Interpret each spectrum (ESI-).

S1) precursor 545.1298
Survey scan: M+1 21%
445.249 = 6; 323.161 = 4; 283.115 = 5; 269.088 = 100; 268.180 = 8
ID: The ion is C26H25O13-. This ion alone may not settle the call. Eluted at 47.1 min. CE 35.

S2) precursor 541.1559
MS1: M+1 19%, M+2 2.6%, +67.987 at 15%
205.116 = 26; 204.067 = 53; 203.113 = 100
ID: Tentative composition C24H29O14-. A better scan would help confirm this. Much of the strong signal is not assigned to this ion. Eluted at 47.1 min. CE 35.

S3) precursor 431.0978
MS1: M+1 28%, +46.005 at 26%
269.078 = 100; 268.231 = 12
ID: The ion is C21H19O10-. A better scan would help confirm this. Much of the strong signal is not assigned to this ion. Eluted at 47.2 min. CE 35.

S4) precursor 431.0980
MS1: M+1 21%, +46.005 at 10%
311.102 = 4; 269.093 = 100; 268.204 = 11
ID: The ion is C21H19O10-. A better scan would help confirm this. Much of the strong signal is not assigned to this ion. Eluted at 47.3 min. CE 35.

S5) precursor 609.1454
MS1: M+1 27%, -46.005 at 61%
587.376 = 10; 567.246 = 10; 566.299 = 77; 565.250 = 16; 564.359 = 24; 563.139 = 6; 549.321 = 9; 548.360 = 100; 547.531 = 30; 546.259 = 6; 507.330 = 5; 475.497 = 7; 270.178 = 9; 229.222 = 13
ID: The ion is C27H29O16-. Much of the strong signal is not assigned to this ion. Eluted at 47.3 min. CE 35.

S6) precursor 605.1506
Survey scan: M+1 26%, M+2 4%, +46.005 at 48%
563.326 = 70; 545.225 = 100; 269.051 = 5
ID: The ion is C28H29O15-. A better scan would help confirm this. Much of the strong signal is not assigned to this ion. Eluted at 47.3 min. CE 35.

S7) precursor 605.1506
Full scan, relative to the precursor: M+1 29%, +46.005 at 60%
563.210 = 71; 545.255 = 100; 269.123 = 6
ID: The ion is C28H29O15-. A better scan would help confirm this. Much of the strong signal is not assigned to this ion. Eluted at 47.4 min. CE 35.

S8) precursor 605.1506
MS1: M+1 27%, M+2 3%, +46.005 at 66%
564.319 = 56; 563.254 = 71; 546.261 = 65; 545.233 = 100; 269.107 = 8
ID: The ion is C28H29O15-. A better scan would help confirm this. Much of the strong signal is not assigned to this ion. Eluted at 47.4 min. CE 35.

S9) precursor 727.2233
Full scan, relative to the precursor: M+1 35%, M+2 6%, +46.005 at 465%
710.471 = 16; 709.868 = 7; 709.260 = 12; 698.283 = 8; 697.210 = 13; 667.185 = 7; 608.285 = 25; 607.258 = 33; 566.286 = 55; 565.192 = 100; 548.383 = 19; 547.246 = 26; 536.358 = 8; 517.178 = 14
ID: Tentative composition C36H39O16-. Eluted at 47.5 min. CE 35.

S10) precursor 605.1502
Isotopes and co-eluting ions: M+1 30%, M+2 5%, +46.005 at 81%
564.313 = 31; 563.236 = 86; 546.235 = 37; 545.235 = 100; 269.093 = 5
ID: Tentative composition C28H29O15-. Much of the strong signal is not assigned to this ion. Eluted at 47.5 min. CE 35.

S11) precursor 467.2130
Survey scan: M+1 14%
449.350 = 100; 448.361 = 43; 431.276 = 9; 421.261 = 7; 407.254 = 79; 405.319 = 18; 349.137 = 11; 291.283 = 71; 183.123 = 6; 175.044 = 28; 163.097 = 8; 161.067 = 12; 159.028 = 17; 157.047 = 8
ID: Tentative composition C20H35O12-. Much of the strong signal is not assigned to this ion. Eluted at 47.5 min. CE 35.

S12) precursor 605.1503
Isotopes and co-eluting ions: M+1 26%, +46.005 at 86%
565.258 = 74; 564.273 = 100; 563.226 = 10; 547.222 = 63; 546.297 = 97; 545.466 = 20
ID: The ion is C28H29O15-. A better scan would help confirm this. Much of the strong signal is not assigned to this ion. Eluted at 47.7 min. CE 35.

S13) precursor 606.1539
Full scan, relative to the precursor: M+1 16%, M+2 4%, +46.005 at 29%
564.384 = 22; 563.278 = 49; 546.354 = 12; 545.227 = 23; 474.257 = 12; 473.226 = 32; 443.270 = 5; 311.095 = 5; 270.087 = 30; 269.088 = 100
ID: Tentative composition C28H29O15-. What was isolated is the M+1 isotope of that ion. Eluted at 48.0 min. CE 35.

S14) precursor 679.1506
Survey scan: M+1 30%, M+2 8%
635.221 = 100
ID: Tentative composition C30H31O18-. A better scan would help confirm this. Much of the strong signal is not assigned to this ion. Eluted at 48.3 min. CE 35.

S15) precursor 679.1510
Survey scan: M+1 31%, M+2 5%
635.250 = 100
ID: Tentative composition C30H31O18-. A better scan would help confirm this. Much of the strong signal is not assigned to this ion. Eluted at 48.4 min. CE 35.

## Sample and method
Listed for the study as a whole: Petroselinum crispum, blank sample
MS platform: LTQ-FT (Thermo Fisher Scientific)
Run details: treatment: cultivation shelf grown; tissue: root; organism: Petroselinum crispum; cultivar: Paramount
Study: LC-MS analysis of parsley
